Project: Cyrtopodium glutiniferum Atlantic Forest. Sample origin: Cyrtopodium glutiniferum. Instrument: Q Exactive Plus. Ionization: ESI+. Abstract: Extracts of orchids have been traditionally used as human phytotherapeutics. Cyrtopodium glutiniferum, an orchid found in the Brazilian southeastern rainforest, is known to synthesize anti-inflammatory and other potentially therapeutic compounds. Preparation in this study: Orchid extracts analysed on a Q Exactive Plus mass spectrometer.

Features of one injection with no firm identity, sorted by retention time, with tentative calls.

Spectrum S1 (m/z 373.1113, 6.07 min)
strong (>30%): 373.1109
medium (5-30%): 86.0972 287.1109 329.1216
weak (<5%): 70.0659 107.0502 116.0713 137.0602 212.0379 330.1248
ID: Losses from the precursor: CO2 to 329.1216, C3H2O3 to 287.1109. By mass alone: 116.0713 C5H10NO2+, 107.0502 C7H7O+, 86.0972 C5H12N+, 70.0659 C4H8N+. Possible markers: 86.0972 (leucine or isoleucine immonium).

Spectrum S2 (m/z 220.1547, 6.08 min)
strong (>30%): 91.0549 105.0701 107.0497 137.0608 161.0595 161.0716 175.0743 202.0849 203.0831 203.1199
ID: Ion formula probably C10H22NO4+. This ion alone may not settle the call. Some main peaks are unassigned, so the spectrum may be mixed.

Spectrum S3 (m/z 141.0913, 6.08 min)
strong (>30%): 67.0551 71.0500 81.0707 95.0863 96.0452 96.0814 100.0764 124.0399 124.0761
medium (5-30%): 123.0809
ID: Losses from the precursor: H2O to 123.0809, CH2O2 to 95.0863, C2H4O2 to 81.0707. By mass alone: 123.0809 C8H11O+, 100.0764 C5H10NO+, 96.0814 C6H10N+, 96.0452 C5H6NO+, 95.0863 C7H11+, 81.0707 C6H9+, 71.0500 C4H7O+.

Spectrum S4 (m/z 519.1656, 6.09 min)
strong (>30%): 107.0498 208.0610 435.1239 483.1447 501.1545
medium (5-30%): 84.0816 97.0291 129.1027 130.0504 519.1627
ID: Ion formula probably C21H31N2O11S+.
Peaks: 84.0816: C5H10N+; 97.0291: C5H5O2+; 107.0498: C7H7O+; 129.1027: C6H13N2O+; 130.0504: C5H8NO3+; 208.0610: C10H10NO4+; 435.1239: C20H23N2O7S+ (CH8O4 lost); 483.1447: C21H27N2O9S+ (2 H2O lost); 519.1627: precursor

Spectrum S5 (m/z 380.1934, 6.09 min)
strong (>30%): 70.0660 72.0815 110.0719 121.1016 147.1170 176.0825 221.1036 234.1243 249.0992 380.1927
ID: Likely formula C17H25N5O5 ([M+H]+, ion C17H26N5O5+). Likely class: Polypeptides.
Peaks: 70.0660: C4H8N+; 72.0815: C4H10N+; 110.0719: C5H8N3+; 121.1016: C9H13+; 147.1170: C11H15+; 176.0825: C9H10N3O+; 221.1036: C10H13N4O2+; 234.1243: C12H16N3O2+; 249.0992: C11H13N4O3+; 380.1927: precursor

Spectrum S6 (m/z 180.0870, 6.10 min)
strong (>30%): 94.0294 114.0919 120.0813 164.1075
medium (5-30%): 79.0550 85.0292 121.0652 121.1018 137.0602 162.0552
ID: Ion formula probably C6H14NO5+. This ion alone may not settle the call. Some main peaks are unassigned, so the spectrum may be mixed.

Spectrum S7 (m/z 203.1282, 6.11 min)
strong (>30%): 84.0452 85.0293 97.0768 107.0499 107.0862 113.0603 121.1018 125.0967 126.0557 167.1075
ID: Losses from the precursor: 2 H2O to 167.1075. By mass alone: 125.0967 C8H13O+, 113.0603 C6H9O2+, 97.0768 C5H9N2+, 85.0293 C4H5O2+.

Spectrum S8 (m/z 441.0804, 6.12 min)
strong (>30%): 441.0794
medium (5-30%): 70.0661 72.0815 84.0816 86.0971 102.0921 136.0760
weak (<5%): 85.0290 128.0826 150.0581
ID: By mass alone: 136.0760 C8H10NO+, 128.0826 C5H10N3O+, 102.0921 C5H12NO+, 86.0971 C5H12N+, 85.0290 C4H5O2+, 84.0816 C5H10N+, 72.0815 C4H10N+. Possible markers: 136.0760 (tyrosine immonium), 86.0971 (leucine or isoleucine immonium), 84.0816 (lysine or pipecolate immonium).

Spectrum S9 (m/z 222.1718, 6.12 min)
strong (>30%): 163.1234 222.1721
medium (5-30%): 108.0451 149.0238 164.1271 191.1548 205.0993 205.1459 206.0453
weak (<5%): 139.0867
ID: Ion formula probably C11H20N5+. This spectrum alone may not be enough to confirm it.
Peaks: 163.1234: C10H15N2+ (CH5N3 lost); 205.1459: C11H17N4+ (NH3 lost); 222.1721: precursor

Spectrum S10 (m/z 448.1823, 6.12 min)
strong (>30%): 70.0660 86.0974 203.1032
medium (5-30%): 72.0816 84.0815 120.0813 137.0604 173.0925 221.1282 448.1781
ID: Ion formula probably C19H30NO11+. This ion alone may not settle the call.
Peaks: 70.0660: C4H8N+; 72.0816: C4H10N+; 84.0815: C5H10N+; 86.0974: C5H12N+; 120.0813: C8H10N+; 137.0604: C8H9O2+

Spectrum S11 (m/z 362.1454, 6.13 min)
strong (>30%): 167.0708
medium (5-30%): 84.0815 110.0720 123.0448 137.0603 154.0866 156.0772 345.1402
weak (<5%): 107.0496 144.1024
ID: Likely formula C15H20O9 ([M+NH4]+, ion C15H24NO9+). A better scan would help confirm this.
Peaks: 107.0496: C7H7O+; 123.0448: C7H7O2+; 137.0603: C8H9O2+; 154.0866: C8H12NO2+; 167.0708: C9H11O3+

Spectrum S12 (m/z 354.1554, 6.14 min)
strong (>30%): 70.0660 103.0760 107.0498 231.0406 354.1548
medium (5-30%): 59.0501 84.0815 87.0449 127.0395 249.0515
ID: Ion formula probably C17H24NO7+.
Peaks: 59.0501: C3H7O+; 70.0660: C4H8N+; 84.0815: C5H10N+; 87.0449: C4H7O2+; 103.0760: C5H11O2+; 107.0498: C7H7O+; 127.0395: C6H7O3+; 354.1548: precursor

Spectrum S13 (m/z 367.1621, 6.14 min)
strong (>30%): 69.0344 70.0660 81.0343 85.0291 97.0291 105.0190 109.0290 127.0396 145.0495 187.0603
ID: Ion formula probably C16H23N4O6+.
Peaks: 69.0344: C4H5O+; 70.0660: C4H8N+; 81.0343: C5H5O+; 85.0291: C4H5O2+; 97.0291: C5H5O2+; 105.0190: C3H5O4+; 109.0290: C6H5O2+; 127.0396: C6H7O3+; 145.0495: C6H9O4+; 187.0603: C8H11O5+

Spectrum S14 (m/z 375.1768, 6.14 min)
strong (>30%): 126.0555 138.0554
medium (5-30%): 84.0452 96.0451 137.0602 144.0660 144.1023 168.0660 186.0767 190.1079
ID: Ion formula probably C16H27N2O8+.
Peaks: 84.0452: C4H6NO+; 96.0451: C5H6NO+; 126.0555: C6H8NO2+; 137.0602: C8H9O2+; 138.0554: C7H8NO2+; 144.0660: C6H10NO3+; 144.1023: C7H14NO2+; 168.0660: C8H10NO3+; 186.0767: C8H12NO4+; 190.1079: C8H16NO4+

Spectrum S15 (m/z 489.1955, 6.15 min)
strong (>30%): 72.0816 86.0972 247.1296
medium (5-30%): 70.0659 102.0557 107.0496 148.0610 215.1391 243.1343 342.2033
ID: By mass alone: 148.0610 C5H10NO4+, 107.0496 C7H7O+, 102.0557 C4H8NO2+, 86.0972 C5H12N+, 72.0816 C4H10N+, 70.0659 C4H8N+. Possible markers: 86.0972 (leucine or isoleucine immonium), 70.0659 (proline immonium).

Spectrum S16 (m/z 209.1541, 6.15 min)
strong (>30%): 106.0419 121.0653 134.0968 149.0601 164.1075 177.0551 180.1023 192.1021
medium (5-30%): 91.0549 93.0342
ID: Ion formula C13H21O2+; adduct and structure open. A better scan would help confirm this. Some main peaks are unassigned, so the spectrum may be mixed.

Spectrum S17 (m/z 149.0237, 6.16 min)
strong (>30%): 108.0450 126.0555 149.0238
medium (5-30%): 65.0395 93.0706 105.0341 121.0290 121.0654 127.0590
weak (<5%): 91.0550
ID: Ion formula probably C8H5O3+. This spectrum alone may not be enough to confirm it. Some main peaks are unassigned, so the spectrum may be mixed.

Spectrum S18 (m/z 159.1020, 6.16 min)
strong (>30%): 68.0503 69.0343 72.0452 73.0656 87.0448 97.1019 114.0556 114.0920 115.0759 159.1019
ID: By mass alone: 115.0759 C6H11O2+, 114.0920 C6H12NO+, 114.0556 C5H8NO2+, 97.1019 C7H13+, 87.0448 C4H7O2+, 73.0656 C4H9O+, 69.0343 C4H5O+.

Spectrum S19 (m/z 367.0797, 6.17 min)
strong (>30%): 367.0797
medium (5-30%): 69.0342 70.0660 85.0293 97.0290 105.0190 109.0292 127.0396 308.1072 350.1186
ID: By mass alone: 127.0396 C6H7O3+, 109.0292 C6H5O2+, 105.0190 C3H5O4+, 97.0290 C5H5O2+, 85.0293 C4H5O2+, 69.0342 C4H5O+.

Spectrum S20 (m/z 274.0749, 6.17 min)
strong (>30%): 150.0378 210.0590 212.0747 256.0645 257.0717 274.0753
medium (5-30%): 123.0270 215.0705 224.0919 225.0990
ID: Losses from the precursor: H2O to 256.0645, CH2O2 + H2O to 210.0590. Tentative formulas, best first: C11H16NO5S+ 0.67. Top candidate: [M+H]+ of C11H15NO5S. Under C11H16NO5S+: fragment formulas: 256.0645 C11H14NO4S+, 212.0747 C10H14NO2S+, 210.0590 C10H12NO2S+, 150.0378 C8H8NS+, 123.0270 C7H7S+.

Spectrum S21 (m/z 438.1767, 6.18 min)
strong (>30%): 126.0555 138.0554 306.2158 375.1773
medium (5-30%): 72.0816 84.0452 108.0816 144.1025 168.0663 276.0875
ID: Ion formula probably C21H28NO9+. A better scan would help confirm this.
Peaks: 72.0816: C4H10N+; 84.0452: C4H6NO+; 108.0816: C7H10N+; 126.0555: C6H8NO2+; 138.0554: C7H8NO2+; 144.1025: C7H14NO2+; 168.0663: C8H10NO3+; 276.0875: C14H14NO5+

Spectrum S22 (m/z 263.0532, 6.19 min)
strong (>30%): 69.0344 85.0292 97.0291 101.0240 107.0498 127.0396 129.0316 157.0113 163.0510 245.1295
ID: By mass alone: 127.0396 C6H7O3+, 107.0498 C7H7O+, 101.0240 C4H5O3+, 97.0291 C5H5O2+, 85.0292 C4H5O2+, 69.0344 C4H5O+.

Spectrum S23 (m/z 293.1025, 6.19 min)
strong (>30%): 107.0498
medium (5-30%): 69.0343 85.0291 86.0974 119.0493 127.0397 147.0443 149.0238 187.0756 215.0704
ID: Ion formula probably C15H17O6+.
Peaks: 69.0343: C4H5O+; 85.0291: C4H5O2+; 107.0498: C7H7O+; 119.0493: C8H7O+; 127.0397: C6H7O3+; 147.0443: C9H7O2+; 149.0238: C8H5O3+; 187.0756: C12H11O2+

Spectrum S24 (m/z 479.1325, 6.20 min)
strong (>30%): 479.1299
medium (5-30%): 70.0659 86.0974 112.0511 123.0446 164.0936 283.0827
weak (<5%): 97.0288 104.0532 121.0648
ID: By mass alone: 164.0936 C7H10N5+, 123.0446 C7H7O2+, 112.0511 C4H6N3O+, 97.0288 C5H5O2+, 86.0974 C5H12N+, 70.0659 C4H8N+. Possible markers: 86.0974 (leucine or isoleucine immonium), 70.0659 (proline immonium).

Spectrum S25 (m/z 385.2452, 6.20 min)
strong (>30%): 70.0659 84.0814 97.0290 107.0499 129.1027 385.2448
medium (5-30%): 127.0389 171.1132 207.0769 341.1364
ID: Ion formula probably C18H33N4O5+.
Peaks: 70.0659: C4H8N+; 84.0814: C5H10N+; 97.0290: C5H5O2+; 107.0499: C7H7O+; 127.0389: C6H7O3+; 129.1027: C6H13N2O+; 171.1132: C8H15N2O2+; 207.0769: C10H11N2O3+; 385.2448: precursor

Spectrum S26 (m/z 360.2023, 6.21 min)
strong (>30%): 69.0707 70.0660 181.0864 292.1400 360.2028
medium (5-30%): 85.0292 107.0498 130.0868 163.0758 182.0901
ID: Likely formula C17H29NO7 ([M+H]+, ion C17H30NO7+).
Peaks: 69.0707: C5H9+; 70.0660: C4H8N+; 85.0292: C4H5O2+; 107.0498: C7H7O+; 130.0868: C6H12NO2+; 163.0758: C10H11O2+; 181.0864: C10H13O3+; 292.1400: C12H22NO7+ (C5H8 lost); 360.2028: precursor

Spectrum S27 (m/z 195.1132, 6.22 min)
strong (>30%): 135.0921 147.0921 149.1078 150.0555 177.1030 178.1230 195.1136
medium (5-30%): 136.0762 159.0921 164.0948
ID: Ion formula C10H15N2O2+; adduct and structure open.
Peaks: 135.0921: C8H11N2+ (C2H4O2 lost); 136.0762: C8H10NO+ (C2H5NO lost); 147.0921: C9H11N2+ (CH4O2 lost); 149.1078: C9H13N2+ (CH2O2 lost); 150.0555: C8H8NO2+ (C2H7N lost); 159.0921: C10H11N2+ (2 H2O lost); 164.0948: C9H12N2O+•; 177.1030: C10H13N2O+ (H2O lost); 195.1136: precursor

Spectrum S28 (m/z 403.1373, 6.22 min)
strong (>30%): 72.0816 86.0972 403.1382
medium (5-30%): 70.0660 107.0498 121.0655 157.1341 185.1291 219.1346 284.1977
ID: By mass alone: 157.1341 C8H17N2O+, 121.0655 C8H9O+, 107.0498 C7H7O+, 86.0972 C5H12N+, 72.0816 C4H10N+, 70.0660 C4H8N+. Possible markers: 86.0972 (leucine or isoleucine immonium), 70.0660 (proline immonium).

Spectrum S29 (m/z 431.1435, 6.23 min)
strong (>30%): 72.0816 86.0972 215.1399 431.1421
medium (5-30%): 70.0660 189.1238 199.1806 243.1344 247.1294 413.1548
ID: By mass alone: 86.0972 C5H12N+, 72.0816 C4H10N+, 70.0660 C4H8N+. Possible markers: 86.0972 (leucine or isoleucine immonium), 70.0660 (proline immonium).

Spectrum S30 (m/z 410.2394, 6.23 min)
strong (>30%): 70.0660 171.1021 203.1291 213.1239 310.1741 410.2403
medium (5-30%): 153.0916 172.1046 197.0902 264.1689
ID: By mass alone: 171.1021 C9H15O3+.
